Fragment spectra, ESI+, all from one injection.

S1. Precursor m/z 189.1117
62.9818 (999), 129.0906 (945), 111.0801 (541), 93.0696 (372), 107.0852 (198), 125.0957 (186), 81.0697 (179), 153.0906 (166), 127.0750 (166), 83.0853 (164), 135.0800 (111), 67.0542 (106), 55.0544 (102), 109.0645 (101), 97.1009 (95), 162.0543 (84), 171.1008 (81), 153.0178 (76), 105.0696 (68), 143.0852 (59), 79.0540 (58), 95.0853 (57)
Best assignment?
Ion C9H17O4+, likely [M+H]+ of C9H16O4; structure open. Estimated probability 0.85. It comes off at 1.4 min.
Peaks: 55.0544 = C4H7+; 67.0542 = C5H7+; 79.0540 = C6H7+; 81.0697 = C6H9+; 83.0853 = C6H11+; 93.0696 = C7H9+ (loss of C2H8O4); 95.0853 = C7H11+ (loss of C2H6O4); 97.1009 = C7H13+ (loss of C2H4O4); 105.0696 = C8H9+ (loss of CH8O4); 107.0852 = C8H11+ (loss of CH6O4); 109.0645 = C7H9O+ (loss of C2H8O3); 111.0801 = C7H11O+ (loss of C2H6O3); 125.0957 = C8H13O+ (loss of CH2O2 + H2O); 127.0750 = C7H11O2+ (loss of C2H6O2); 129.0906 = C7H13O2+ (loss of C2H4O2); 135.0800 = C9H11O+ (loss of 3 H2O); 153.0906 = C9H13O2+ (loss of 2 H2O); 171.1008 = C9H15O3+ (loss of H2O)

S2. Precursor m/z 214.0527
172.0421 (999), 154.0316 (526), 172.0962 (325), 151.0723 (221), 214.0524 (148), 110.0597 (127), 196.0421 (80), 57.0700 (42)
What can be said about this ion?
Ion C9H12NO3S+, likely [M+H]+ of C9H11NO3S; structure open. Estimated probability 0.77. It comes off at 1.4 min.
Peaks: 57.0700 = C4H9+; 110.0597 = C6H8NO+; 154.0316 = C7H8NOS+ (loss of C2H4O2); 172.0421 = C7H10NO2S+ (loss of C2H2O); 196.0421 = C9H10NO2S+ (loss of H2O); 214.0524 = C9H12NO3S+ precursor

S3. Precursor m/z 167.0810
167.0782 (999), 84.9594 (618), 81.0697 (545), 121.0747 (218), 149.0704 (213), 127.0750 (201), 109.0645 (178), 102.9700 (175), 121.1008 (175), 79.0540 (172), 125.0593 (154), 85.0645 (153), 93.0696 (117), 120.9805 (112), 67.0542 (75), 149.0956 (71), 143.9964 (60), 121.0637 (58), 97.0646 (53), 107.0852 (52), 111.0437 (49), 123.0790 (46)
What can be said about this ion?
Precursor loses H2O to 149.0704, CH2O2 to 121.0747. By mass alone: 125.0593 C7H9O2+, 111.0437 C6H7O2+, 109.0645 C7H9O+, 97.0646 C6H9O+, 93.0696 C7H9+, 85.0645 C5H9O+, 81.0697 C6H9+, 79.0540 C6H7+, 67.0542 C5H7+. No formula scored well. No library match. It comes off at 1.4 min.

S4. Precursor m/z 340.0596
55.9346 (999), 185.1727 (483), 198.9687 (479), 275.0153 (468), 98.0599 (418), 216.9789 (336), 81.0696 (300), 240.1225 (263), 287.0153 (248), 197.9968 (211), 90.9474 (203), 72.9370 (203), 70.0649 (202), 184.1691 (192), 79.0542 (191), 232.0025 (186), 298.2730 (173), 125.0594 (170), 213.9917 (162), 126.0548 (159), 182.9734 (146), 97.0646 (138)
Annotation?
Reads as iron adduct ion (FeC14H20O6+). Estimated probability 0.70. It comes off at 1.4 min.

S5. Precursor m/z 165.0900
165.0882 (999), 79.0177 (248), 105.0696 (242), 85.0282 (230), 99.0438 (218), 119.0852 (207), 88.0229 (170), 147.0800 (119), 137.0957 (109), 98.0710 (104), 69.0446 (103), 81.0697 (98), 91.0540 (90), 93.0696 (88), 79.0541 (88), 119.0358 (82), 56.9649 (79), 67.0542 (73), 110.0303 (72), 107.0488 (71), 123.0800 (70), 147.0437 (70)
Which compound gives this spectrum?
Precursor loses H2O to 147.0800, CO to 137.0957, CH2O2 to 119.0852, C2H4O2 to 105.0696. Tentative formulas, best first: C10H13O2+ (score 0.71, explains 73%). If C10H13O2+: main product ions: 147.0800 C10H11O+, 137.0957 C9H13O+, 123.0800 C8H11O+, 119.0852 C9H11+, 107.0488 C7H7O+, 105.0696 C8H9+, 99.0438 C5H7O2+, 93.0696 C7H9+, 91.0540 C7H7+, 85.0282 C4H5O2+, 81.0697 C6H9+, 79.0541 C6H7+, 79.0177 C5H3O+, 67.0542 C5H7+. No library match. It comes off at 1.4 min.

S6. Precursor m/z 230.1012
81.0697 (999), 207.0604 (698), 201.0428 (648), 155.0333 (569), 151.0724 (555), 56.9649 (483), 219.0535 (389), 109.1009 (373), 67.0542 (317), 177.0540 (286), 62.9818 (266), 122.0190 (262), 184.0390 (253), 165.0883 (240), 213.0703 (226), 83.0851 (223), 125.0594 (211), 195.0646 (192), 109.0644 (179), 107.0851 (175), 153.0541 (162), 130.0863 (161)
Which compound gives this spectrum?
Ion C10H16NO5+, likely [M+NH4]+ of C10H12O5; structure open. This scan alone may not settle the call. Estimated probability 0.86. It comes off at 1.4 min.
Peaks: 67.0542 = C5H7+; 81.0697 = C6H9+; 83.0851 = C6H11+; 107.0851 = C8H11+; 109.0644 = C7H9O+; 109.1009 = C8H13+; 125.0594 = C7H9O2+; 153.0541 = C8H9O3+ (loss of C2H7NO2); 155.0333 = C7H7O4+ (loss of C3H9NO); 177.0540 = C10H9O3+ (loss of 2 H2O + NH3); 195.0646 = C10H11O4+ (loss of H2O + NH3)

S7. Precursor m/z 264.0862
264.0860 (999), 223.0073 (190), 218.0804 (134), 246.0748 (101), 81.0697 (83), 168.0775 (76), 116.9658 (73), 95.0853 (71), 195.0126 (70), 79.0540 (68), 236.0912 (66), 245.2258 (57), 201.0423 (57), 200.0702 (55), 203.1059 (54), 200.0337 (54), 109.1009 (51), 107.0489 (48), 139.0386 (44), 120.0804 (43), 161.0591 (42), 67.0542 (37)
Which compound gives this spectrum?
The ion is C13H14NO5+. This scan alone may not settle the call. Estimated probability 0.90. It comes off at 1.5 min.
Peaks: 67.0542 = C5H7+; 79.0540 = C6H7+; 81.0697 = C6H9+; 95.0853 = C7H11+; 107.0489 = C7H7O+; 120.0804 = C8H10N+; 139.0386 = C7H7O3+; 161.0591 = C10H9O2+; 168.0775 = C9H12O3+•; 200.0337 = C11H6NO3+ (loss of C2H8O2); 200.0702 = C12H10NO2+ (loss of CH2O2 + H2O); 201.0423 = C11H7NO3+•; 218.0804 = C12H12NO3+ (loss of CH2O2); 236.0912 = C12H14NO4+ (loss of CO); 246.0748 = C13H12NO4+ (loss of H2O); 264.0860 = C13H14NO5+ precursor

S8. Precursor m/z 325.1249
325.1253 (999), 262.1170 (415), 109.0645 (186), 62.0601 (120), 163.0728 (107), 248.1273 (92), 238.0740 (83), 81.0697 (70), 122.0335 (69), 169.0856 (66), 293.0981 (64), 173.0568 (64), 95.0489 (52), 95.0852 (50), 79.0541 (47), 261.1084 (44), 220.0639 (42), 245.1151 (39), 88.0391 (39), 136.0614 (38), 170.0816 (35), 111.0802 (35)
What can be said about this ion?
Tentative composition C14H22NaO7+. Estimated probability 0.60. It comes off at 1.5 min.
Peaks: 79.0541 = C6H7+; 81.0697 = C6H9+; 95.0489 = C6H7O+; 95.0852 = C7H11+; 109.0645 = C7H9O+; 111.0802 = C7H11O+; 163.0728 = C8H12NaO2+; 169.0856 = C9H13O3+; 173.0568 = C9H10NaO2+; 245.1151 = C13H18NaO3+ (loss of CH4O4); 261.1084 = C13H18NaO4+ (loss of CH2O2 + H2O); 262.1170 = C13H19NaO4+•; 293.0981 = C13H18NaO6+ (loss of CH4O); 325.1253 = C14H22NaO7+ precursor

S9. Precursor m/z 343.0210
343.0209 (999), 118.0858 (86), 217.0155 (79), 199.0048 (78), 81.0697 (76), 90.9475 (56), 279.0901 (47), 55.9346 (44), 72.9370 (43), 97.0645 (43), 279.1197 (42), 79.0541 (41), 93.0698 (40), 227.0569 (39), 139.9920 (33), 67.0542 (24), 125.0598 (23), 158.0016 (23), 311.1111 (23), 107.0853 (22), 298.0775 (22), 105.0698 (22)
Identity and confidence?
By mass alone: 125.0598 C7H9O2+, 118.0858 C5H12NO2+, 107.0853 C8H11+, 105.0698 C8H9+, 97.0645 C6H9O+, 93.0698 C7H9+, 81.0697 C6H9+, 79.0541 C6H7+, 67.0542 C5H7+. No formula scored well. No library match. It comes off at 1.5 min.

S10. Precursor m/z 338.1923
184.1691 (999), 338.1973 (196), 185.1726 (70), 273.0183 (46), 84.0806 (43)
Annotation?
Ion C16H29NNaO5+, likely [M+Na]+ of C16H29NO5; structure open. Another ion of the same compound would help confirm this. Estimated probability 0.85. It comes off at 1.5 min.
Peaks: 84.0806 = C5H10N+; 184.1691 = C11H22NO+

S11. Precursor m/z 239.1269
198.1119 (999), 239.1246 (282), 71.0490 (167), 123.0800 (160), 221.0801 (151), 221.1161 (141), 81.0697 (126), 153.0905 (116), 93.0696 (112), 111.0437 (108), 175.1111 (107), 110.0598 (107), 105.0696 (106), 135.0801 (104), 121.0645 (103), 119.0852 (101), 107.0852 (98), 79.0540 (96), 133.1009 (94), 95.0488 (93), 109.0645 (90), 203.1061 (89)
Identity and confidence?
The ion is C13H19O4+. Estimated probability 1.00. It comes off at 1.5 min.
Peaks: 71.0490 = C4H7O+; 79.0540 = C6H7+; 81.0697 = C6H9+; 93.0696 = C7H9+; 95.0488 = C6H7O+; 105.0696 = C8H9+; 107.0852 = C8H11+; 109.0645 = C7H9O+; 111.0437 = C6H7O2+; 119.0852 = C9H11+; 121.0645 = C8H9O+; 123.0800 = C8H11O+; 133.1009 = C10H13+; 135.0801 = C9H11O+; 153.0905 = C9H13O2+ (loss of C4H6O2); 175.1111 = C12H15O+ (loss of CH2O2 + H2O); 203.1061 = C13H15O2+ (loss of 2 H2O); 221.1161 = C13H17O3+ (loss of H2O); 239.1246 = C13H19O4+ precursor

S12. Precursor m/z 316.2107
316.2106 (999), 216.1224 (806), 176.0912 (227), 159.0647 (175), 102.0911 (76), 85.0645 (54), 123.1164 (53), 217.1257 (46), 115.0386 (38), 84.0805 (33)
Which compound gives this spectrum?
[M+H]+ of C16H29NO5; best candidate, uncertain: COC(=O)CCC(=O)OCCN1C(C)(C)CC(O)CC1(C)C. Estimated probability 0.65. It comes off at 1.5 min.
Candidates for C16H29NO5 [M+H]+, with the chance of each: 0.65 COC(=O)CCC(=O)OCCN1C(C)(C)CC(O)CC1(C)C; 0.06 C=C(CC(=O)OC)OOCCN1C(C)(C)CC(O)CC1(C)C; 0.03 COC(=O)CCC(=O)OCCN1C(C)(C)CCC(O)C1(C)C; 0.26 none of these
Peaks: 84.0805 = C5H10N+; 85.0645 = C5H9O+; 102.0911 = C5H12NO+; 115.0386 = C5H7O3+; 123.1164 = C9H15+; 159.0647 = C7H11O4+; 176.0912 = C7H14NO4+; 216.1224 = C10H18NO4+; 316.2106 = C16H30NO5+ precursor

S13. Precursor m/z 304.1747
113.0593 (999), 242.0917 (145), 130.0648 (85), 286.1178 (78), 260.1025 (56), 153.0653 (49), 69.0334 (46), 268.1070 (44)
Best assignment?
Tentative composition C14H26NO6+. Likely class: Carboxylic acids and derivatives. Estimated probability 0.89. It comes off at 1.6 min.
Peaks: 69.0334 = C4H5O+; 113.0593 = C6H9O2+; 130.0648 = C9H8N+

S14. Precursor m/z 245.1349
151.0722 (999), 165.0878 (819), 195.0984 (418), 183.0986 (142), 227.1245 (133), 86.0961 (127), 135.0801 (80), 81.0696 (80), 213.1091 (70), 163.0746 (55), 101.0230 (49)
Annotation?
Tentative composition C8H17N6O3+. Estimated probability 0.56. It comes off at 1.6 min.
Peaks: 86.0961 = C5H12N+; 101.0230 = C4H5O3+; 165.0878 = C6H9N6+ (loss of C2H8O3); 183.0986 = C6H11N6O+ (loss of C2H6O2); 195.0984 = C7H11N6O+ (loss of CH6O2); 213.1091 = C7H13N6O2+ (loss of CH4O); 227.1245 = C8H15N6O2+ (loss of H2O)

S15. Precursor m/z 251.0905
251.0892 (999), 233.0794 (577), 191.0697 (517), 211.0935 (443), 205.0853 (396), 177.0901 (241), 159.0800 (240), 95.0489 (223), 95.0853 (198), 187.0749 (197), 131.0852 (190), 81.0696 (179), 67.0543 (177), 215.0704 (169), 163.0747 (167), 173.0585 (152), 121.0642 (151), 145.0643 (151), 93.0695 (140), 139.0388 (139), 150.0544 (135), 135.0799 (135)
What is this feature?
[M+H]+ of C13H14O5, probably Citrinin, CC1=C2C(=COC(C)C2C)C(=O)C(C(=O)O)=C1O. Estimated probability 0.79. It comes off at 1.6 min.
Candidates for C13H14O5 [M+H]+, with the chance of each: 0.79 Citrinin, CC1=C2C(=COC(C)C2C)C(=O)C(C(=O)O)=C1O; 0.03 CC=C1C(=O)OC23C=CC4CC(O)OC(OC12)C43; 0.18 none of these
Peaks: 67.0543 = C5H7+; 81.0696 = C6H9+; 93.0695 = C7H9+; 95.0489 = C6H7O+; 95.0853 = C7H11+; 121.0642 = C8H9O+; 131.0852 = C10H11+; 135.0799 = C9H11O+; 139.0388 = C7H7O3+; 145.0643 = C10H9O+; 159.0800 = C11H11O+ (loss of C2H4O4); 163.0747 = C10H11O2+ (loss of C3H4O3); 173.0585 = C11H9O2+ (loss of C2H6O3); 177.0901 = C11H13O2+ (loss of C2H2O3); 187.0749 = C12H11O2+ (loss of CH2O2 + H2O); 191.0697 = C11H11O3+ (loss of C2H4O2); 205.0853 = C12H13O3+ (loss of CH2O2); 215.0704 = C13H11O3+ (loss of 2 H2O); 233.0794 = C13H13O4+ (loss of H2O); 251.0892 = C13H15O5+ precursor

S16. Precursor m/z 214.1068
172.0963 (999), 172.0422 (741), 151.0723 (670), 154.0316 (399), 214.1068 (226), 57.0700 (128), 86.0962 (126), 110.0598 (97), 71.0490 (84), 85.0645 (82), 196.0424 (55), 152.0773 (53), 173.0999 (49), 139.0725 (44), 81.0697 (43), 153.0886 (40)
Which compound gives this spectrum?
The ion is C10H16NO4+. Much of the strong signal is not assigned to this ion. It comes off at 1.6 min.

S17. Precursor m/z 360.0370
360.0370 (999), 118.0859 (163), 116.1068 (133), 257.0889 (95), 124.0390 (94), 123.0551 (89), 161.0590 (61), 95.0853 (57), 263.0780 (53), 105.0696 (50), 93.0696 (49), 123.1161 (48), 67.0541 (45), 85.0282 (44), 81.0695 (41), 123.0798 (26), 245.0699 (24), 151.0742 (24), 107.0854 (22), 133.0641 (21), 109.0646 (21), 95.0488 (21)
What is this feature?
By mass alone: 124.0390 C6H6NO2+, 123.1161 C9H15+, 123.0551 C6H7N2O+, 118.0859 C5H12NO2+, 116.1068 C6H14NO+, 109.0646 C7H9O+, 107.0854 C8H11+, 105.0696 C8H9+, 95.0853 C7H11+, 95.0488 C6H7O+, 93.0696 C7H9+, 85.0282 C4H5O2+, 81.0695 C6H9+, 67.0541 C5H7+. No formula scored well. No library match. It comes off at 1.6 min.

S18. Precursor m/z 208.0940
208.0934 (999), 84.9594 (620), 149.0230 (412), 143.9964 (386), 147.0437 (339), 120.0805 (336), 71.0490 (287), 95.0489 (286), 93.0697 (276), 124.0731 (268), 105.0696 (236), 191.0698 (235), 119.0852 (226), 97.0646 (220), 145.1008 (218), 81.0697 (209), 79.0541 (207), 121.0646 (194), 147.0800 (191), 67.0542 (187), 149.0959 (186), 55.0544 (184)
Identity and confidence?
Tentative composition C9H15NNaO3+. Another ion of the same compound would help confirm this. Estimated probability 0.86. It comes off at 1.6 min.
Peaks: 55.0544 = C4H7+; 67.0542 = C5H7+; 71.0490 = C4H7O+; 79.0541 = C6H7+; 81.0697 = C6H9+; 93.0697 = C7H9+; 95.0489 = C6H7O+; 97.0646 = C6H9O+; 105.0696 = C8H9+; 119.0852 = C9H11+ (loss of H4NNaO3); 120.0805 = C8H10N+ (loss of CH5NaO3); 121.0646 = C8H9O+ (loss of CH6NNaO2); 124.0731 = C5H11NNaO+ (loss of C4H4O2); 208.0934 = C9H15NNaO3+ precursor

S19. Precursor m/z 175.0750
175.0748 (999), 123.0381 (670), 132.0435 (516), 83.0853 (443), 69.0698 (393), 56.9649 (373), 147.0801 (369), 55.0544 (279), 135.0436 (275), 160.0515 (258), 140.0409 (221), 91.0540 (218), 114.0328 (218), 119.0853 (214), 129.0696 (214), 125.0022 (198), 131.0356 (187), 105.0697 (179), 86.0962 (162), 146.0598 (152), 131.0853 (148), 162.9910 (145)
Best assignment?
Precursor loses CO to 147.0801, CO2 to 131.0853, CH2O2 to 129.0696. By mass alone: 131.0853 C10H11+, 129.0696 C10H9+, 119.0853 C9H11+, 105.0697 C8H9+, 91.0540 C7H7+, 86.0962 C5H12N+, 69.0698 C5H9+, 55.0544 C4H7+. No formula scored well. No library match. It comes off at 1.6 min.

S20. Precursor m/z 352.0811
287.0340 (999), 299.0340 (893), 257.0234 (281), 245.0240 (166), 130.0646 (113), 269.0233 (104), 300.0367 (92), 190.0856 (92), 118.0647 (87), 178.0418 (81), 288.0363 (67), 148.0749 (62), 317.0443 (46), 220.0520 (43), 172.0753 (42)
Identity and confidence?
[M+NH4]+ of C13H16Cl2N2O4; best candidate, uncertain: CC(=O)Nc1ccc(C(O)C(CO)NC(=O)C(Cl)Cl)cc1. Likely class: Benzene and substituted derivatives. Estimated probability 0.67. It comes off at 1.6 min.
Candidates for C13H16Cl2N2O4 [M+NH4]+, with the chance of each: 0.67 CC(=O)Nc1ccc(C(O)C(CO)NC(=O)C(Cl)Cl)cc1; 0.03 CC(=O)Nc1cccc(C(O)C(CO)NC(=O)C(Cl)Cl)c1 (in silico); 0.30 none of these
Peaks: 118.0647 = C8H8N+; 130.0646 = C9H8N+; 148.0749 = C9H10NO+; 172.0753 = C11H10NO+; 178.0418 = C10H9ClN+; 190.0856 = C11H12NO2+; 220.0520 = C12H11ClNO+; 245.0240 = C10H11Cl2N2O+; 257.0234 = C11H11Cl2N2O+ (loss of C2H9NO3); 269.0233 = C12H11Cl2N2O+ (loss of CH9NO3); 287.0340 = C12H13Cl2N2O2+ (loss of CH7NO2); 299.0340 = C13H13Cl2N2O2+ (loss of 2 H2O + NH3); 317.0443 = C13H15Cl2N2O3+ (loss of H2O + NH3)

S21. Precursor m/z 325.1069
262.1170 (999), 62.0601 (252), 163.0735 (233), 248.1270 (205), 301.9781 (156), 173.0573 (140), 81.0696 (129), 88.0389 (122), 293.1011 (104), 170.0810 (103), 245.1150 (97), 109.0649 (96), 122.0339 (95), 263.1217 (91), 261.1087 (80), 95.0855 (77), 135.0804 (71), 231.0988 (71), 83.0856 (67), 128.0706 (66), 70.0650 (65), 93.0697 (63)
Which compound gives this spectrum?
By mass alone: 170.0810 C8H12NO3+, 135.0804 C9H11O+, 128.0706 C6H10NO2+, 122.0339 C5H4N3O+, 109.0649 C7H9O+, 95.0855 C7H11+, 93.0697 C7H9+, 88.0389 C3H6NO2+, 83.0856 C6H11+, 81.0696 C6H9+, 70.0650 C4H8N+, 62.0601 C2H8NO+. Tentative formulas, best first: C12H17N6O3S+ (score 0.28, explains 82%). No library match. It comes off at 1.6 min.

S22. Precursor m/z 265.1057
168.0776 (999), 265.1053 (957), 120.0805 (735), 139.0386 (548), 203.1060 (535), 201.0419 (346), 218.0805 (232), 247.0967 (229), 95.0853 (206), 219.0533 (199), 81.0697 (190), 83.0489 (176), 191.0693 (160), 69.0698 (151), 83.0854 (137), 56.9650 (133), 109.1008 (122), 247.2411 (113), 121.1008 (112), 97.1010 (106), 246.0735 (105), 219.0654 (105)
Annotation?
By mass alone: 139.0386 C7H7O3+, 120.0805 C8H10N+, 109.1008 C8H13+, 97.1010 C7H13+, 95.0853 C7H11+, 83.0854 C6H11+, 83.0489 C5H7O+, 81.0697 C6H9+, 69.0698 C5H9+. No formula scored well. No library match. It comes off at 1.6 min.

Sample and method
Species: Alternaria
MS platform: Q Exactive
Study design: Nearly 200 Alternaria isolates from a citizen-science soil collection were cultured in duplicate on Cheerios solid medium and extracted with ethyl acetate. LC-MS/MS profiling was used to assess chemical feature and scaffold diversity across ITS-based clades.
Extract: ethyl acetate
Material: fungal culture extract
Time: 3 weeks
Method: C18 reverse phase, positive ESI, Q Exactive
Study: Chemical and Genetic Fungal Diversity
